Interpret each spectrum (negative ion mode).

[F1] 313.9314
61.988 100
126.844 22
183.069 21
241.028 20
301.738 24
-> Reads as inorganic or metal-containing ion. A better scan would help confirm this. Confidence 0.78. Elutes at 18.3 min. Collision energy 77.

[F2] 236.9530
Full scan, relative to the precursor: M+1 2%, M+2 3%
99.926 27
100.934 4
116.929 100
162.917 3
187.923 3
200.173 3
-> Reads as iron adduct ion (FeC5H9O5S-). Confidence 0.54. Elutes at 18.3 min. Collision energy 77.

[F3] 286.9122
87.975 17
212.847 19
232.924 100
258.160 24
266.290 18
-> Reads as inorganic or metal-containing ion. Confidence 0.65. Elutes at 18.3 min. Collision energy 77.

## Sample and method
Sample origin: Escherichia coli
Instrument: Thermo Orbitrap Exploris 240
Run details: dose: 4x MIC; strain: clinical isolate; material: bacterial cell pellet; time: 4 h
Title: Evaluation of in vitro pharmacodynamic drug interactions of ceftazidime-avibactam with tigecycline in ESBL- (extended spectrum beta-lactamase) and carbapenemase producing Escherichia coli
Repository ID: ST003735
